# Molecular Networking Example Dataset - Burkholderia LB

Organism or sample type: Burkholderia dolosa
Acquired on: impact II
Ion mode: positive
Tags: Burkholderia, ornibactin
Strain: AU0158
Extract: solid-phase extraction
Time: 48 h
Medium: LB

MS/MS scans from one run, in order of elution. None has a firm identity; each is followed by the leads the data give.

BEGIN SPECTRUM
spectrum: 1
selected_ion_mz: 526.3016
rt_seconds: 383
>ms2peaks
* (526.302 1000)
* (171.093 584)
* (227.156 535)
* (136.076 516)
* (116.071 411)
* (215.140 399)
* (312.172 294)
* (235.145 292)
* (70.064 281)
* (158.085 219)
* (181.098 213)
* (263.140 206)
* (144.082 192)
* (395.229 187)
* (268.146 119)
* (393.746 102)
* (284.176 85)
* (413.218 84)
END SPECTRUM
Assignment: Tentative composition C23H40N7O7+. The call may need more than this one scan. (p = 0.59).
Peak formulas, by exact mass: 526.302: C23H40N7O7+ (precursor); 284.176: C17H22N3O+; 268.146: C16H18N3O+; 263.140: C14H19N2O3+; 235.145: C13H19N2O2+; 227.156: C15H19N2+; 215.140: C10H19N2O3+; 181.098: C9H13N2O2+; 171.093: C11H11N2+; 144.082: C10H10N+; 136.076: C8H10NO+; 116.071: C5H10NO2+; 70.064: C4H8N+

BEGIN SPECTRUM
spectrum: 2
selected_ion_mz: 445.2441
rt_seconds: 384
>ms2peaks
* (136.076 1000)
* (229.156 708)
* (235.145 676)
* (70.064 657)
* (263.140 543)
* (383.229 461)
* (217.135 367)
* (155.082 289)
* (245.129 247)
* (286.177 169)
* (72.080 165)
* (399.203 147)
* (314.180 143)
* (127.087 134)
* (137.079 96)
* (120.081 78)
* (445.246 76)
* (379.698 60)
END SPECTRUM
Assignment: Mass differences fit C2H6O to 399.203. Fragments with one fitting formula: 120.081 C8H10N+, 72.080 C4H10N+, 70.064 C4H8N+. Often a marker: 70.064 (proline immonium); isomers are possible.

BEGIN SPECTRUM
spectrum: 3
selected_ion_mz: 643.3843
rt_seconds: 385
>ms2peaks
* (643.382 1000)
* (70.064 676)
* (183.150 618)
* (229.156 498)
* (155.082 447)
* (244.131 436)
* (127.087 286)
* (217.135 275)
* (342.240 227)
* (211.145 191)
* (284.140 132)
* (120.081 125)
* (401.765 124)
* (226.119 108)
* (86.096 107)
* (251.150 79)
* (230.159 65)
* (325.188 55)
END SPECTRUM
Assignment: C33H51N6O7+; most likely C33H50N6O7 as [M+H]+. No structure assigned. This scan alone may not settle the call. (p = 0.73).
Peak formulas, by exact mass: 643.382: C33H51N6O7+ (precursor); 325.188: C15H25N4O4+; 284.140: C16H18N3O2+; 244.131: C10H18N3O4+; 229.156: C11H21N2O3+; 226.119: C10H16N3O3+; 217.135: C13H17N2O+; 211.145: C11H19N2O2+; 183.150: C10H19N2O+; 155.082: C7H11N2O2+; 127.087: C6H11N2O+; 120.081: C8H10N+; 86.096: C5H12N+; 70.064: C4H8N+

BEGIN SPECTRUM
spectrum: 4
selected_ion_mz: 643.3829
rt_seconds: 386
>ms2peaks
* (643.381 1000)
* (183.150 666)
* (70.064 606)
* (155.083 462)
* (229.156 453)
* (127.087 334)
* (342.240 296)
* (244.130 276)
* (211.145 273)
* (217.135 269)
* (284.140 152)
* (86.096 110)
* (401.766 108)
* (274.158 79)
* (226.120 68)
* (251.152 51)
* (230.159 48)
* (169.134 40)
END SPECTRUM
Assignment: C33H51N6O7+; most likely C33H50N6O7 as [M+H]+. No structure assigned. This scan alone may not settle the call. (p = 0.79).
Peak formulas, by exact mass: 643.381: C33H51N6O7+ (precursor); 284.140: C16H18N3O2+; 244.130: C10H18N3O4+; 229.156: C11H21N2O3+; 226.120: C10H16N3O3+; 217.135: C13H17N2O+; 211.145: C11H19N2O2+; 183.150: C10H19N2O+; 169.134: C9H17N2O+; 155.083: C7H11N2O2+; 127.087: C6H11N2O+; 86.096: C5H12N+; 70.064: C4H8N+

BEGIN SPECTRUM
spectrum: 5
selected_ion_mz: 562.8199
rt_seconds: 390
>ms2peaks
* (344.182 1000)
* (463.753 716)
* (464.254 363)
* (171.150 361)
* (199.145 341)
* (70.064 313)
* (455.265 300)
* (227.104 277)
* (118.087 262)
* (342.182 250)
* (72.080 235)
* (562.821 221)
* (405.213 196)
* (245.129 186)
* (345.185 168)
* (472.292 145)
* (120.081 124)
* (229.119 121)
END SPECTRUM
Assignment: Fragments with one fitting formula: 118.087 C5H12NO2+, 72.080 C4H10N+, 70.064 C4H8N+. Often a marker: 70.064 (proline immonium); isomers are possible.

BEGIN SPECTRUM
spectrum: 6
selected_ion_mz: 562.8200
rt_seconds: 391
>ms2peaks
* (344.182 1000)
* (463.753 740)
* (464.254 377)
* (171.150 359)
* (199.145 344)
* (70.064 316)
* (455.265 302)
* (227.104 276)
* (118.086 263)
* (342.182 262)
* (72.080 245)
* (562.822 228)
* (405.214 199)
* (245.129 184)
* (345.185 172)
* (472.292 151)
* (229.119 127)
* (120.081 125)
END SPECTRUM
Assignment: Fragments with one fitting formula: 118.086 C5H12NO2+, 72.080 C4H10N+, 70.064 C4H8N+. Often a marker: 70.064 (proline immonium); isomers are possible.

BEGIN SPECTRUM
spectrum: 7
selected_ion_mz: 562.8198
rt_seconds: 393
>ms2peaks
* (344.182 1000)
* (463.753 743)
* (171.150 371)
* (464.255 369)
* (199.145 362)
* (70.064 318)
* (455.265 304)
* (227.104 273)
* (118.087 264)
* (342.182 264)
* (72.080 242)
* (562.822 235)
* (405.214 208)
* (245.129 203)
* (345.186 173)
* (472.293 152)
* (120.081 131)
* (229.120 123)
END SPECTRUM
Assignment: Fragments with one fitting formula: 120.081 C8H10N+, 118.087 C5H12NO2+, 72.080 C4H10N+, 70.064 C4H8N+. Often a marker: 70.064 (proline immonium); isomers are possible.

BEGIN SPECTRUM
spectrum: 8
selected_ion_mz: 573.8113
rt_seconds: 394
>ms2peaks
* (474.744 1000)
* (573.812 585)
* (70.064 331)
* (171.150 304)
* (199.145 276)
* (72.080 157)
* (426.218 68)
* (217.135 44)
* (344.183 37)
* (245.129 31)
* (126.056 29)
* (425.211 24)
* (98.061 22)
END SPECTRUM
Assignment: Fragments with one fitting formula: 72.080 C4H10N+, 70.064 C4H8N+. Often a marker: 70.064 (proline immonium); isomers are possible.
